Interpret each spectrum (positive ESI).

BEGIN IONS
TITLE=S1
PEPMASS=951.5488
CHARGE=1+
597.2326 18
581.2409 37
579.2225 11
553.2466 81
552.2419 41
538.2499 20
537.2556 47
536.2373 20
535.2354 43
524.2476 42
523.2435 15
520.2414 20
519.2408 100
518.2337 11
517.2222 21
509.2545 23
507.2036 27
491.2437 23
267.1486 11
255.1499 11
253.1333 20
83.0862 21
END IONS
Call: Low-mass fragments fit 83.0862 C6H11+. No formula scored well. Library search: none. tR 569 s.

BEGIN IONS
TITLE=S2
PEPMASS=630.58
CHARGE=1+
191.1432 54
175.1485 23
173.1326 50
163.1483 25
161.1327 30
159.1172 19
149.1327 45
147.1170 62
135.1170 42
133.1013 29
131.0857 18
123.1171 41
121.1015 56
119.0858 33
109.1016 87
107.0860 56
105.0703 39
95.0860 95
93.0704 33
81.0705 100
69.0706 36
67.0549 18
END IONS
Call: Low-mass fragments fit 173.1326 C13H17+, 163.1483 C12H19+, 161.1327 C12H17+, 159.1172 C12H15+, 149.1327 C11H17+, 131.0857 C10H11+, 123.1171 C9H15+, 119.0858 C9H11+, 109.1016 C8H13+, 107.0860 C8H11+, 105.0703 C8H9+, 95.0860 C7H11+, 93.0704 C7H9+, 81.0705 C6H9+, 69.0706 C5H9+, 67.0549 C5H7+. No formula scored well. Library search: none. tR 618 s.

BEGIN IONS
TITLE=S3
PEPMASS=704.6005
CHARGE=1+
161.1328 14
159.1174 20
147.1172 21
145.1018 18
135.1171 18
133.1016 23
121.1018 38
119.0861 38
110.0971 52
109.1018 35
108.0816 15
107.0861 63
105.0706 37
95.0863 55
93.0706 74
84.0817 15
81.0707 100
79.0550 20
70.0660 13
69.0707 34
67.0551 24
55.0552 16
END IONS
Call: Low-mass fragments fit 161.1328 C12H17+, 159.1174 C12H15+, 145.1018 C11H13+, 119.0861 C9H11+, 110.0971 C7H12N+, 109.1018 C8H13+, 107.0861 C8H11+, 105.0706 C8H9+, 95.0863 C7H11+, 93.0706 C7H9+. No formula scored well. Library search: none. tR 579 s.

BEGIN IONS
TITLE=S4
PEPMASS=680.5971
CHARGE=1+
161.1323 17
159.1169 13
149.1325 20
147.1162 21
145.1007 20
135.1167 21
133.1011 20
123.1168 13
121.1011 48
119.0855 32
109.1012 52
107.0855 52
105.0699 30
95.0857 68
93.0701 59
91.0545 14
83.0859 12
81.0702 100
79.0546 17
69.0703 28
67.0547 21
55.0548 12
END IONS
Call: Low-mass fragments fit 161.1323 C12H17+, 159.1169 C12H15+, 149.1325 C11H17+, 123.1168 C9H15+, 119.0855 C9H11+, 109.1012 C8H13+, 107.0855 C8H11+, 105.0699 C8H9+, 95.0857 C7H11+, 93.0701 C7H9+, 91.0545 C7H7+, 83.0859 C6H11+, 81.0702 C6H9+, 79.0546 C6H7+, 69.0703 C5H9+, 67.0547 C5H7+, 55.0548 C4H7+. No formula scored well. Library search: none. tR 580 s.

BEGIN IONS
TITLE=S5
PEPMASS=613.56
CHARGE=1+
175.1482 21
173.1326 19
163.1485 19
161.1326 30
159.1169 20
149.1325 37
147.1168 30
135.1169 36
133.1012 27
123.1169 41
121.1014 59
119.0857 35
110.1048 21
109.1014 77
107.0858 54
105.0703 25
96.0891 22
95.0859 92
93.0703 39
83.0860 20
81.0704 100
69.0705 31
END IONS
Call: Low-mass fragments fit 173.1326 C13H17+, 163.1485 C12H19+, 161.1326 C12H17+, 159.1169 C12H15+, 149.1325 C11H17+, 123.1169 C9H15+, 119.0857 C9H11+, 109.1014 C8H13+, 107.0858 C8H11+, 105.0703 C8H9+, 95.0859 C7H11+, 93.0703 C7H9+, 83.0860 C6H11+, 81.0704 C6H9+, 69.0705 C5H9+. No formula scored well. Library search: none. tR 589 s.

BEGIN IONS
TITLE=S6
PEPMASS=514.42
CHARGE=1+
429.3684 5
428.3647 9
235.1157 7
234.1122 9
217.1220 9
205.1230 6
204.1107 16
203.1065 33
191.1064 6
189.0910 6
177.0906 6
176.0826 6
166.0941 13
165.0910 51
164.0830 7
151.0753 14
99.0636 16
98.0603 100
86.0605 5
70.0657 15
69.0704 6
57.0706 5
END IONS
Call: Low-mass fragments fit 98.0603 C5H8NO+, 70.0657 C4H8N+, 69.0704 C5H9+, 57.0706 C4H9+. No formula scored well. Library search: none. tR 567 s.

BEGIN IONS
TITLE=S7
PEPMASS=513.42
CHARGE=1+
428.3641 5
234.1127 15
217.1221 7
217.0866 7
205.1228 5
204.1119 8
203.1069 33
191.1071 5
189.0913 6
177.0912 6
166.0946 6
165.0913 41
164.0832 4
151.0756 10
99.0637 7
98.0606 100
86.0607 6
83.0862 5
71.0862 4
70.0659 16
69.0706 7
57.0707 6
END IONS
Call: Low-mass fragments fit 98.0606 C5H8NO+, 86.0607 C4H8NO+, 83.0862 C6H11+, 69.0706 C5H9+. No formula scored well. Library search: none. tR 567 s.

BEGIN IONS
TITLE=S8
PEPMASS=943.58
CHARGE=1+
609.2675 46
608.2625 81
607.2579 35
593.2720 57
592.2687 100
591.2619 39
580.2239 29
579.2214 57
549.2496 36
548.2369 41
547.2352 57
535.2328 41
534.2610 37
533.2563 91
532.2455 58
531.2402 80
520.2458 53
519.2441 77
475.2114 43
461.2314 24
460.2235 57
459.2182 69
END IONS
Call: No formula scored well. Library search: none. tR 601 s.

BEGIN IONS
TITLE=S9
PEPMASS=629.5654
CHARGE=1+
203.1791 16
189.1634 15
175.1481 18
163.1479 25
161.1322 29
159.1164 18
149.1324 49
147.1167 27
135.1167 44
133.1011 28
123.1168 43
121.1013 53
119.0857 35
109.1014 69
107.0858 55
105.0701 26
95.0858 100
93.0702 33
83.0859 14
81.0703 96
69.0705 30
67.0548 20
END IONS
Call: Low-mass fragments fit 163.1479 C12H19+, 161.1322 C12H17+, 149.1324 C11H17+, 123.1168 C9H15+, 119.0857 C9H11+, 109.1014 C8H13+, 107.0858 C8H11+, 105.0701 C8H9+, 95.0858 C7H11+, 93.0702 C7H9+, 83.0859 C6H11+, 81.0703 C6H9+, 69.0705 C5H9+, 67.0548 C5H7+. No formula scored well. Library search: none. tR 628 s.

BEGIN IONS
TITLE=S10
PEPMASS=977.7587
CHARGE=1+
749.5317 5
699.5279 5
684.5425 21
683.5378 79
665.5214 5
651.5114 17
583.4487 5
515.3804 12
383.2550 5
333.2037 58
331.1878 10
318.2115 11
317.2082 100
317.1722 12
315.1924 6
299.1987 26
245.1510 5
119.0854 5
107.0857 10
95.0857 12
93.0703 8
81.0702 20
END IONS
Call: Low-mass fragments fit 107.0857 C8H11+, 95.0857 C7H11+, 93.0703 C7H9+, 81.0702 C6H9+. No formula scored well. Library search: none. tR 622 s.

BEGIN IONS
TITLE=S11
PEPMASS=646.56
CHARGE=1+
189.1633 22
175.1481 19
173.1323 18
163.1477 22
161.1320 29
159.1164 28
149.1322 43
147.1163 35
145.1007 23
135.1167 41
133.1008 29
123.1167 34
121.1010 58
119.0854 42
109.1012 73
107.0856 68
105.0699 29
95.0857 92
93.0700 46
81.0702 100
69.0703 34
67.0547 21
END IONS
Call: Low-mass fragments fit 173.1323 C13H17+, 149.1322 C11H17+, 123.1167 C9H15+, 119.0854 C9H11+, 109.1012 C8H13+, 107.0856 C8H11+, 105.0699 C8H9+, 95.0857 C7H11+, 93.0700 C7H9+, 81.0702 C6H9+, 69.0703 C5H9+, 67.0547 C5H7+. No formula scored well. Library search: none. tR 581 s.

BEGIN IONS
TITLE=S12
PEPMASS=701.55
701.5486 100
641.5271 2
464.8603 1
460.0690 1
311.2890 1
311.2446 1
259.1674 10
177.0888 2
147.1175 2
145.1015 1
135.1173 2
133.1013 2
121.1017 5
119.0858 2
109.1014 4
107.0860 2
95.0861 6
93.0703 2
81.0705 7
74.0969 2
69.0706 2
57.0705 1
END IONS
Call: Low-mass fragments fit 145.1015 C11H13+, 119.0858 C9H11+, 109.1014 C8H13+, 107.0860 C8H11+, 95.0861 C7H11+, 93.0703 C7H9+, 81.0705 C6H9+, 74.0969 C4H12N+, 57.0705 C4H9+. No formula scored well. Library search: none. tR 583 s.

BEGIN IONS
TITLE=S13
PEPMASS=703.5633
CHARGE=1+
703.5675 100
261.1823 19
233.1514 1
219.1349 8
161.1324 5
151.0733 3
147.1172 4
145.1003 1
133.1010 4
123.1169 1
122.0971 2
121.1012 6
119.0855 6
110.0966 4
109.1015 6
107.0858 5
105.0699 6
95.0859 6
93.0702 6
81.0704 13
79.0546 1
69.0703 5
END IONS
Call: Low-mass fragments fit 161.1324 C12H17+, 123.1169 C9H15+, 122.0971 C8H12N+, 119.0855 C9H11+, 110.0966 C7H12N+, 109.1015 C8H13+, 107.0858 C8H11+, 105.0699 C8H9+, 95.0859 C7H11+, 93.0702 C7H9+, 81.0704 C6H9+, 79.0546 C6H7+, 69.0703 C5H9+. No formula scored well. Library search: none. tR 582 s.

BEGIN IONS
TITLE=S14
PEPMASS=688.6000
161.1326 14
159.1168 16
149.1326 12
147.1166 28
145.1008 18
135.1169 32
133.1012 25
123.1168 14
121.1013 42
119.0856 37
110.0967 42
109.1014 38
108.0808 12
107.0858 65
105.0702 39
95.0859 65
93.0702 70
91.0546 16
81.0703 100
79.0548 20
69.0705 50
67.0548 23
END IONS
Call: Low-mass fragments fit 161.1326 C12H17+, 159.1168 C12H15+, 149.1326 C11H17+, 123.1168 C9H15+, 119.0856 C9H11+, 110.0967 C7H12N+, 109.1014 C8H13+, 108.0808 C7H10N+, 107.0858 C8H11+, 105.0702 C8H9+, 95.0859 C7H11+, 93.0702 C7H9+, 91.0546 C7H7+, 81.0703 C6H9+, 79.0548 C6H7+, 69.0705 C5H9+, 67.0548 C5H7+. No formula scored well. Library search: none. tR 590 s.

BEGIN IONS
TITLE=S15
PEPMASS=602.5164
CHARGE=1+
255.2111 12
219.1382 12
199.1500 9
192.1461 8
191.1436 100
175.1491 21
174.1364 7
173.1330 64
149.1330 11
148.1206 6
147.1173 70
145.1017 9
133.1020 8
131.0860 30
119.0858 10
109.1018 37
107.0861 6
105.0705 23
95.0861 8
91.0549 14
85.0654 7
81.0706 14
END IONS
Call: Low-mass fragments fit 173.1330 C13H17+, 149.1330 C11H17+, 145.1017 C11H13+, 131.0860 C10H11+, 119.0858 C9H11+, 109.1018 C8H13+, 107.0861 C8H11+, 105.0705 C8H9+, 95.0861 C7H11+, 91.0549 C7H7+, 85.0654 C5H9O+. No formula scored well. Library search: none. tR 578 s.

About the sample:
Organism: Euphorbiaceae
Instrument: Q-Exactive Plus
Preparation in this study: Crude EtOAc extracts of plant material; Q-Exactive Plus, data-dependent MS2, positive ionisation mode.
Material: plant crude extract
Setting: New Caledonia
Method: Q-Exactive Plus, ddMS2, positive mode
Extract: ethyl acetate
Title: New Caledonian Euphorbiaceae part1
Repository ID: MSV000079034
